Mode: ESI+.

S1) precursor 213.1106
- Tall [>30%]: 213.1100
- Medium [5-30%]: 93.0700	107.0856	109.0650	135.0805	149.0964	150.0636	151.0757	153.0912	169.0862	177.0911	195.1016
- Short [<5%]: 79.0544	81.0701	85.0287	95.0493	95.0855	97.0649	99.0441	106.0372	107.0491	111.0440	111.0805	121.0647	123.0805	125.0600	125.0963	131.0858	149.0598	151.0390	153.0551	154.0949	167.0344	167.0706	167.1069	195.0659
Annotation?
Best ion formula, uncertain: C9H18NaO4+. This spectrum alone may not be enough to confirm it. Estimated probability 0.66. RT 1.3 min.
Fragment ions: 79.0544 C6H7+ | 81.0701 C6H9+ | 85.0287 C4H5O2+ | 93.0700 C7H9+ | 95.0493 C6H7O+ | 95.0855 C7H11+ | 97.0649 C6H9O+ | 99.0441 C5H7O2+ | 107.0491 C7H7O+ | 107.0856 C8H11+ | 109.0650 C7H9O+ | 111.0440 C6H7O2+ | 111.0805 C7H11O+ | 121.0647 C8H9O+ | 125.0600 C7H9O2+ | 135.0805 C9H11O+ | 153.0912 C9H13O2+ | 213.1100 C9H18NaO4+ precursor

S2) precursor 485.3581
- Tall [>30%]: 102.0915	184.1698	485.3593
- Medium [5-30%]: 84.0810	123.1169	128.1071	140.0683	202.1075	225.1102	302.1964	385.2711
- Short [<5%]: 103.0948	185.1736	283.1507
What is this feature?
[M+H]+ of C26H48N2O6; a weak lead is CC1(C)CC(OC(=O)CCC(=O)OC2CC(C)(C)N(CCO)C(C)(C)C2)CC(C)(C)N1CCO or something close to it. Estimated probability 0.52. RT 1.3 min.
Fragment ions: 84.0810 C5H10N+ | 102.0915 C5H12NO+ | 123.1169 C9H15+ | 128.1071 C7H14NO+ | 184.1698 C11H22NO+ | 202.1075 C9H16NO4+ | 302.1964 C15H28NO5+ | 385.2711 C20H37N2O5+ | 485.3593 C26H49N2O6+ precursor
Candidates for C26H48N2O6 [M+H]+, with the chance of each: CC1(C)CC(OC(=O)CCC(=O)OC2CC(C)(C)N(CCO)C(C)(C)C2)CC(C)(C)N1CCO: 39% | CCON1C(C)(C)CC(OC(=O)CCC(=O)OC2CC(C)(C)N(OCC)C(C)(C)C2)CC1(C)C: 6% | not listed: 55%

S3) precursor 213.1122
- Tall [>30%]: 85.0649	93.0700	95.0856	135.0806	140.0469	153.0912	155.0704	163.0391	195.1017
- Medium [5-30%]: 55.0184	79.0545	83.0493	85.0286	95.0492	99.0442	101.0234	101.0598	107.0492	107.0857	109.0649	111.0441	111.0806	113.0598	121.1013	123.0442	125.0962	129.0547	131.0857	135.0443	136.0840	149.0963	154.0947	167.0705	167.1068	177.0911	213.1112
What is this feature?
Ion formula C11H17O4+; adduct and structure open. A better scan would help confirm this. Estimated probability 0.98. RT 1.5 min.
Fragment ions: 55.0184 C3H3O+ | 79.0545 C6H7+ | 83.0493 C5H7O+ | 85.0286 C4H5O2+ | 85.0649 C5H9O+ | 93.0700 C7H9+ | 95.0492 C6H7O+ | 95.0856 C7H11+ | 99.0442 C5H7O2+ | 101.0234 C4H5O3+ | 101.0598 C5H9O2+ | 107.0492 C7H7O+ | 107.0857 C8H11+ | 109.0649 C7H9O+ | 111.0441 C6H7O2+ | 111.0806 C7H11O+ | 113.0598 C6H9O2+ | 123.0442 C7H7O2+ | 129.0547 C6H9O3+ | 131.0857 C10H11+ | 135.0443 C8H7O2+ | 135.0806 C9H11O+ | 140.0469 C7H8O3+• | 149.0963 C10H13O+ | 153.0912 C9H13O2+ | 155.0704 C8H11O3+ | 167.0705 C9H11O3+ | 167.1068 C10H15O2+ | 177.0911 C11H13O2+ | 195.1017 C11H15O3+ | 213.1112 C11H17O4+ precursor

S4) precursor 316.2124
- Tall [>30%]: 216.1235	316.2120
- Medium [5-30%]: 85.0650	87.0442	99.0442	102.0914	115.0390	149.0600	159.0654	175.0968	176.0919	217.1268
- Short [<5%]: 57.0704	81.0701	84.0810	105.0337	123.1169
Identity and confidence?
Tentatively COC(=O)CCC(=O)OCCN1C(C)(C)CC(O)CC1(C)C (C16H29NO5, [M+H]+). Estimated probability 0.63. RT 1.4 min.
Fragment ions: 84.0810 C5H10N+ | 85.0650 C5H9O+ | 87.0442 C4H7O2+ | 99.0442 C5H7O2+ | 102.0914 C5H12NO+ | 115.0390 C5H7O3+ | 123.1169 C9H15+ | 149.0600 C9H9O2+ | 159.0654 C7H11O4+ | 175.0968 C8H15O4+ | 176.0919 C7H14NO4+ | 216.1235 C10H18NO4+ | 316.2120 C16H30NO5+ precursor
Candidates for C16H29NO5 [M+H]+, with the chance of each: COC(=O)CCC(=O)OCCN1C(C)(C)CC(O)CC1(C)C: 63% | C=C(CC(=O)OC)OOCCN1C(C)(C)CC(O)CC1(C)C: 6% | COC(=O)CCC(=O)OCCN1C(C)(C)CCC(O)C1(C)C: 3% | not listed: 28%

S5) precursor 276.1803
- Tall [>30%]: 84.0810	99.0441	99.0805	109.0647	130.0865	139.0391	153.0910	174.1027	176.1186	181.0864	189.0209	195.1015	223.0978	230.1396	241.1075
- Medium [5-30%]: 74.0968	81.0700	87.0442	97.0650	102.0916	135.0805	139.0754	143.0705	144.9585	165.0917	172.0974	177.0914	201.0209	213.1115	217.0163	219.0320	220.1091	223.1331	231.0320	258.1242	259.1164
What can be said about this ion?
Best ion formula, uncertain: C13H26NO5+. Another ion of the same compound would help confirm this. Estimated probability 0.81. RT 1.3 min.
Fragment ions: 74.0968 C4H12N+ | 81.0700 C6H9+ | 84.0810 C5H10N+ | 87.0442 C4H7O2+ | 97.0650 C6H9O+ | 99.0441 C5H7O2+ | 99.0805 C6H11O+ | 102.0916 C5H12NO+ | 109.0647 C7H9O+ | 130.0865 C6H12NO2+ | 135.0805 C9H11O+ | 139.0391 C7H7O3+ | 139.0754 C8H11O2+ | 143.0705 C7H11O3+ | 165.0917 C10H13O2+ | 172.0974 C8H14NO3+ | 177.0914 C11H13O2+ | 181.0864 C10H13O3+ | 195.1015 C11H15O3+ | 213.1115 C11H17O4+ | 223.1331 C13H19O3+ | 230.1396 C11H20NO4+

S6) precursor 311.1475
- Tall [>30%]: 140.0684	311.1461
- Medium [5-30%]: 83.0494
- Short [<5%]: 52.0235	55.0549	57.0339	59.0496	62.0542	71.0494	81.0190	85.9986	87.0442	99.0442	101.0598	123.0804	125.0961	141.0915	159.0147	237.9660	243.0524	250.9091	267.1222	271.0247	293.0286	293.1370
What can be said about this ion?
Best ion formula, uncertain: C14H24NaO6+. A better scan would help confirm this. RT 1.2 min.

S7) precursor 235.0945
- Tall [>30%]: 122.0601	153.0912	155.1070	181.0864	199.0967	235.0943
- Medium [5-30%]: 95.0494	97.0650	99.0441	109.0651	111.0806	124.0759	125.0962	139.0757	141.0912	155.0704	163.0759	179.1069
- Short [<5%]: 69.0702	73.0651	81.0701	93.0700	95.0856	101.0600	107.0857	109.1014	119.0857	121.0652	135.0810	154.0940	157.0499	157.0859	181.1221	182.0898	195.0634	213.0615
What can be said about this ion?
Best ion formula, uncertain: C11H16NaO4+. Estimated probability 0.61. RT 1.2 min.
Fragment ions: 69.0702 C5H9+ | 73.0651 C4H9O+ | 81.0701 C6H9+ | 93.0700 C7H9+ | 95.0494 C6H7O+ | 95.0856 C7H11+ | 97.0650 C6H9O+ | 99.0441 C5H7O2+ | 101.0600 C5H9O2+ | 107.0857 C8H11+ | 109.0651 C7H9O+ | 109.1014 C8H13+ | 111.0806 C7H11O+ | 119.0857 C9H11+ | 121.0652 C8H9O+ | 135.0810 C9H11O+ | 139.0757 C8H11O2+ | 141.0912 C8H13O2+ | 153.0912 C9H13O2+ | 155.0704 C8H11O3+ | 155.1070 C9H15O2+ | 157.0499 C7H9O4+ | 157.0859 C8H13O3+ | 163.0759 C10H11O2+ | 181.0864 C10H13O3+ | 195.0634 C8H12NaO4+ | 199.0967 C10H15O4+ | 235.0943 C11H16NaO4+ precursor

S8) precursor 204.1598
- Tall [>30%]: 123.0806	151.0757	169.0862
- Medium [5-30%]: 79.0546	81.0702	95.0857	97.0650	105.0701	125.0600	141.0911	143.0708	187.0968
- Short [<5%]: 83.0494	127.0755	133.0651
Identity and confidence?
C10H22NO3+; most likely C10H18O3 as [M+NH4]+. No structure assigned. Estimated probability 0.78. RT 1.3 min.
Fragment ions: 79.0546 C6H7+ | 81.0702 C6H9+ | 83.0494 C5H7O+ | 95.0857 C7H11+ | 97.0650 C6H9O+ | 105.0701 C8H9+ | 141.0911 C8H13O2+

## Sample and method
Organism or sample type: Homo sapiens
Instrument: Q Exactive
Sample: extract: ethanol-water (9:1); time: day 1; method: C18 reverse phase, positive ESI, Q Exactive; material: arm skin swab
